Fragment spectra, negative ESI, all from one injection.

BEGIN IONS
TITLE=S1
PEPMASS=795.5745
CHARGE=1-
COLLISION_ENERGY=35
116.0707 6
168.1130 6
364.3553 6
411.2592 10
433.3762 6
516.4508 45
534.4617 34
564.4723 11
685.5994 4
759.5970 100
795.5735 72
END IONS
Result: Losses from the precursor: HCl to 759.5970. RT = 373 s

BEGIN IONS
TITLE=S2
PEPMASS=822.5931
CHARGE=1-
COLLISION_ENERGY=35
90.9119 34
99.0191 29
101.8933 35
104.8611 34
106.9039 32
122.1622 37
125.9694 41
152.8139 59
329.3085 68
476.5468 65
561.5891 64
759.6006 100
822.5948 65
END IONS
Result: Ion formula probably C43H84NO13-. Another ion of the same compound would help confirm this. RT = 373 s

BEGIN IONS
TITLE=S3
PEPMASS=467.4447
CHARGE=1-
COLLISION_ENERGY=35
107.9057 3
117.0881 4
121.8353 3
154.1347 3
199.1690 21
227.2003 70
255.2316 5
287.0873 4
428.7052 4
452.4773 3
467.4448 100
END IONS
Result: C30H59O3-; most likely C30H60O3 as [M-H]-. No structure assigned. Class: Fatty Acyls. (p = 0.74). RT = 374 s.
Peak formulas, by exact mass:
- m/z 199.1690 C12H23O2-
- m/z 227.2003 C14H27O2-
- m/z 255.2316 C16H31O2-
- m/z 467.4448 C30H59O3- precursor
Candidates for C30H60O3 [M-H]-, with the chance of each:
- 16-hydroxyhexadecyl tetradecanoate, CCCCCCCCCCCCCC(=O)OCCCCCCCCCCCCCCCCO: 0.07
- 2-hydroxyhexadecyl tetradecanoate, CCCCCCCCCCCCCCC(O)COC(=O)CCCCCCCCCCCCC: 0.04
- none of these: 0.89

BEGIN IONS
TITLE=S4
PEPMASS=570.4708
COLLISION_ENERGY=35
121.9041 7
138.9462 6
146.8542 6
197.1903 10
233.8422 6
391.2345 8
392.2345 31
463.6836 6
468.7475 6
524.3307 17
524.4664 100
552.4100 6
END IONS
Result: Ion formula probably C33H64NO6-. (p = 0.71). RT = 374 s.
Peak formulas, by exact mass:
- m/z 197.1903 C13H25O-
- m/z 524.4664 C32H62NO4- (loss of CH2O2)

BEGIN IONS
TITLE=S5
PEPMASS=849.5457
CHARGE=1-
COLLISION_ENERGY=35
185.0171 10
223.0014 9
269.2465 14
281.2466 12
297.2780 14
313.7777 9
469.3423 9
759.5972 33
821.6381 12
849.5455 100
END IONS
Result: Ion formula probably C44H82O13P-. (p = 0.55). RT = 374 s.
Peak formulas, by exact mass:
- m/z 269.2465 C17H33O2-
- m/z 281.2466 C18H33O2-
- m/z 297.2780 C19H37O2-
- m/z 469.3423 C27H50O4P-
- m/z 849.5455 C44H82O13P- precursor

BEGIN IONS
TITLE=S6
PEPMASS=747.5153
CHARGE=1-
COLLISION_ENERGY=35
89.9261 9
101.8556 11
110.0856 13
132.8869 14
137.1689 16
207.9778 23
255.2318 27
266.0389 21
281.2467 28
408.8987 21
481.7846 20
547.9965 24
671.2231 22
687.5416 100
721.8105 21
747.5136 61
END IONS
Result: Ion formula probably C40H76O10P-. The spectrum may be mixed. RT = 374 s

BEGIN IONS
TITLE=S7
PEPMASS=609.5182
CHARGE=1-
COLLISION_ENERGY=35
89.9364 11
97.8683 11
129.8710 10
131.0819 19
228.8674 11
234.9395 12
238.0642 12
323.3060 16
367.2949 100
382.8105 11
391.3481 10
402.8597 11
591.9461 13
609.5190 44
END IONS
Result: [M-H]- of C36H70N2O5; probably NAOrn 15:0/16:0, CCCCCCCCCCCCCCC(=O)OC(CCCCCCCC)CCCCCCC(=O)NC(CCCN)C(=O)O or a near isomer. Class: Carboxylic acids and derivatives. This scan alone may not settle the call. (p = 0.82). RT = 374 s.
Peak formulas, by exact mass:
- m/z 131.0819 C5H11N2O2-
- m/z 323.3060 C20H39N2O-
- m/z 367.2949 C21H39N2O3-
- m/z 609.5190 C36H69N2O5- precursor
Candidates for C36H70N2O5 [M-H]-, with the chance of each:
- NAOrn 15:0/16:0, CCCCCCCCCCCCCCC(=O)OC(CCCCCCCC)CCCCCCC(=O)NC(CCCN)C(=O)O: 0.11
- CCCCCCCCCCCCCC(CC(=O)NC(CCCN)C(=O)O)OC(=O)CCCCCCCCCCCC(C)C (in silico): 0.06
- CC(C)CCCCCCCCCCCC(=O)OC(CCCCCCCCCCC(C)C)CC(=O)NC(CCCN)C(=O)O (in silico): 0.05
- none of these: 0.78

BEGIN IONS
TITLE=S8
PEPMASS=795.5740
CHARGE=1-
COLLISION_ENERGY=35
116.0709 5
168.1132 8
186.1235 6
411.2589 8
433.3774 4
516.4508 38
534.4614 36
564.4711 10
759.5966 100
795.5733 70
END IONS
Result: Losses from the precursor: HCl to 759.5966. RT = 376 s

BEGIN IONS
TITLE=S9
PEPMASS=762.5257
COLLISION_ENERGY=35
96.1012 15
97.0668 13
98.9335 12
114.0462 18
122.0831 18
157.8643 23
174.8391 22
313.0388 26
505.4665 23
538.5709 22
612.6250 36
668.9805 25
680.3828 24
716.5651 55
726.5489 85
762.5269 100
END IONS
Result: Losses from the precursor: HCl to 726.5489. RT = 376 s

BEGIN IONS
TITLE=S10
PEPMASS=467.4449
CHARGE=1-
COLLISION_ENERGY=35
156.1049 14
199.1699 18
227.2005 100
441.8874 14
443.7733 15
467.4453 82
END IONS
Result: C30H59O3-; most likely C30H60O3 as [M-H]-. No structure assigned. Class: Fatty Acyls. This scan alone may not settle the call. (p = 0.70). RT = 376 s.
Peak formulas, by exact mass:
- m/z 199.1699 C12H23O2-
- m/z 227.2005 C14H27O2-
- m/z 467.4453 C30H59O3- precursor

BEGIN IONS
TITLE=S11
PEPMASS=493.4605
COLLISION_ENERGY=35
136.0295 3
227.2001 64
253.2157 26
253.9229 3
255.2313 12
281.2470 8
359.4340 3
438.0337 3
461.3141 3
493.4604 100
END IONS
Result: Ion formula probably C32H61O3-. (p = 0.62). RT = 377 s.
Peak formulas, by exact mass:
- m/z 227.2001 C14H27O2-
- m/z 253.2157 C16H29O2-
- m/z 255.2313 C16H31O2-
- m/z 281.2470 C18H33O2-
- m/z 493.4604 C32H61O3- precursor
Candidates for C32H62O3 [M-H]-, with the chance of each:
- [(Z,12R)-12-hydroxyoctadec-9-enyl] tetradecanoate, CCCCCCCCCCCCCC(=O)OCCCCCCCCC=CCC(O)CCCCCC: 0.42
- 14-hydroxytetradecyl (Z)-octadec-9-enoate, CCCCCCCCC=CCCCCCCCC(=O)OCCCCCCCCCCCCCCO: 0.04
- none of these: 0.54

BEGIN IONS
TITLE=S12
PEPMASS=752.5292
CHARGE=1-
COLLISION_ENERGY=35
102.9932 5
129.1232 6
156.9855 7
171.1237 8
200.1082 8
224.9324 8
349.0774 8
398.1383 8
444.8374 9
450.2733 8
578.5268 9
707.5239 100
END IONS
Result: The ion is C42H74NO10-. This scan alone may not settle the call. Some main peaks are unassigned, so the spectrum may be mixed. RT = 377 s

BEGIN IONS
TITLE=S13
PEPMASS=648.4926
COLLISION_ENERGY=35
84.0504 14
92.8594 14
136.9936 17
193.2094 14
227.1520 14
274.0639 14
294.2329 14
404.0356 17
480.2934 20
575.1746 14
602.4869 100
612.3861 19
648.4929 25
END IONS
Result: The ion is C37H66N3O6-. This scan alone may not settle the call. The spectrum may be mixed. RT = 378 s

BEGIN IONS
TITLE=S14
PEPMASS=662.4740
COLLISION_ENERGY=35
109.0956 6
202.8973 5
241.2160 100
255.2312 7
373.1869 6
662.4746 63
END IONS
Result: Likely the lipid PE 30:0 (C35H70NO8P, [M-H]-). (p = 0.83). RT = 379 s.
Peak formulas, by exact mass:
- m/z 241.2160 C15H29O2-
- m/z 255.2312 C16H31O2-
- m/z 662.4746 C35H69NO8P- precursor

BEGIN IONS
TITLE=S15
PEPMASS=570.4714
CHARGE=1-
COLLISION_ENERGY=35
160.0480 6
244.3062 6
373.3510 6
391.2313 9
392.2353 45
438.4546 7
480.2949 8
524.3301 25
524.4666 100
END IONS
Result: Ion formula probably C33H64NO6-. (p = 0.71). RT = 380 s.
Peak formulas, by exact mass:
- m/z 524.4666 C32H62NO4- (loss of CH2O2)

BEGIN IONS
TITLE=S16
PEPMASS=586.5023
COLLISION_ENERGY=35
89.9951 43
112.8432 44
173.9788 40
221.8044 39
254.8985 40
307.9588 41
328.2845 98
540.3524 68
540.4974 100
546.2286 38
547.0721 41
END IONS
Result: Ion formula probably C34H68NO6-. Some main peaks are unassigned, so the spectrum may be mixed. RT = 382 s

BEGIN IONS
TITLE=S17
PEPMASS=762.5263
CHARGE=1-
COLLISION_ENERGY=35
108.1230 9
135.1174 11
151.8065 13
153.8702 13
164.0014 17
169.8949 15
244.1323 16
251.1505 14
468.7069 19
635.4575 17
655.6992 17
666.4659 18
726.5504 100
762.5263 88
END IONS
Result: Losses from the precursor: HCl to 726.5504. RT = 382 s

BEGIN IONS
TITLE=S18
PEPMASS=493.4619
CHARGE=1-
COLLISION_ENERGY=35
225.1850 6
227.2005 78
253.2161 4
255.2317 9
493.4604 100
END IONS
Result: Ion formula probably C32H61O3-. (p = 0.62). RT = 383 s.
Peak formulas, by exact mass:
- m/z 225.1850 C14H25O2-
- m/z 227.2005 C14H27O2-
- m/z 253.2161 C16H29O2-
- m/z 255.2317 C16H31O2-
- m/z 493.4604 C32H61O3- precursor
Candidates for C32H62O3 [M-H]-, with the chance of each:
- [(Z,12R)-12-hydroxyoctadec-9-enyl] tetradecanoate, CCCCCCCCCCCCCC(=O)OCCCCCCCCC=CCC(O)CCCCCC: 0.42
- 14-hydroxytetradecyl (Z)-octadec-9-enoate, CCCCCCCCC=CCCCCCCCC(=O)OCCCCCCCCCCCCCCO: 0.04
- none of these: 0.54

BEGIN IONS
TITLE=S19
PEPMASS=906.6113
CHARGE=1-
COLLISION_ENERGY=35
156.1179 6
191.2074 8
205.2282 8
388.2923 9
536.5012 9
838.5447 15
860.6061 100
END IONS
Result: Ion formula probably C47H88NO15-. This scan alone may not settle the call. (p = 0.70). RT = 384 s.
Peak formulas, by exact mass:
- m/z 536.5012 C34H66NO3-
- m/z 838.5447 C42H80NO15- (loss of C5H8)
- m/z 860.6061 C46H86NO13- (loss of CH2O2)

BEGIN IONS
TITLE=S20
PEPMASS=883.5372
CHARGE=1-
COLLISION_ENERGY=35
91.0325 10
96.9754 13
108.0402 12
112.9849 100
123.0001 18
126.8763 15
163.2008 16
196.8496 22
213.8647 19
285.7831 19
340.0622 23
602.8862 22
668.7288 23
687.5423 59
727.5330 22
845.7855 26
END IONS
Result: Ion formula probably C47H80O13P-. This scan alone may not settle the call. Some main peaks are unassigned, so the spectrum may be mixed. RT = 384 s

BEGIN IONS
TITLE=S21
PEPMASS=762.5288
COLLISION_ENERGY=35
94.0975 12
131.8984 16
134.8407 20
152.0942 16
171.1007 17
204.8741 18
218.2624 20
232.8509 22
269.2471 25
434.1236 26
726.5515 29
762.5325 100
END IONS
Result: Ion formula probably C41H78O10P-. The selected precursor is its M+1 isotope peak. RT = 386 s

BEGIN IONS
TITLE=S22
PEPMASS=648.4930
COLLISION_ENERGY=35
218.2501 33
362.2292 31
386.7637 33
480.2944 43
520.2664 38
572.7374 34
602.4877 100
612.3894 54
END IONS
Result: The ion is C37H66N3O6-. This scan alone may not settle the call. Some main peaks are unassigned, so the spectrum may be mixed. The spectrum may be mixed. RT = 386 s

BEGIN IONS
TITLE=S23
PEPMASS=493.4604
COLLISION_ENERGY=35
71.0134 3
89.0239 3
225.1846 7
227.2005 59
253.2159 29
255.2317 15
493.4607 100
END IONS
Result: Ion formula probably C32H61O3-. (p = 0.62). RT = 387 s.
Peak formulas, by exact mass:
- m/z 71.0134 C3H3O2-
- m/z 89.0239 C3H5O3-
- m/z 225.1846 C14H25O2-
- m/z 227.2005 C14H27O2-
- m/z 253.2159 C16H29O2-
- m/z 255.2317 C16H31O2-
- m/z 493.4607 C32H61O3- precursor
Candidates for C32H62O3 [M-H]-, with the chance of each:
- [(Z,12R)-12-hydroxyoctadec-9-enyl] tetradecanoate, CCCCCCCCCCCCCC(=O)OCCCCCCCCC=CCC(O)CCCCCC: 0.42
- 14-hydroxytetradecyl (Z)-octadec-9-enoate, CCCCCCCCC=CCCCCCCCC(=O)OCCCCCCCCCCCCCCO: 0.04
- none of these: 0.54

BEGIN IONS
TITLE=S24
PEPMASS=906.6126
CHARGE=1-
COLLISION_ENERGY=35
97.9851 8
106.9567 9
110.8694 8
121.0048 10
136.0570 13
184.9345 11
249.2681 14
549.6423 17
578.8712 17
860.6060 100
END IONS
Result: Ion formula probably C47H88NO15-. This scan alone may not settle the call. (p = 0.70). RT = 387 s.
Peak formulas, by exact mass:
- m/z 860.6060 C46H86NO13- (loss of CH2O2)

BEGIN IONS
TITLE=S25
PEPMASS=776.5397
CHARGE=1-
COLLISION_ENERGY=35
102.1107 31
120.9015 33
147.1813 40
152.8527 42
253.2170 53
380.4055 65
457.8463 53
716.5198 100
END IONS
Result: A weak lead: PE 34:1, C39H76NO8P, [M+CH3COO]-. RT = 387 s

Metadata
Organism: Homo sapiens
MS platform: Obitrap ID-X Tribrid
This injection: time: 219 days post-mortem; decomposition stage: Skeletonised; method: HILIC, negative ESI, metabolomics; material: tibial bone; clinical group: deceased body donor
Project: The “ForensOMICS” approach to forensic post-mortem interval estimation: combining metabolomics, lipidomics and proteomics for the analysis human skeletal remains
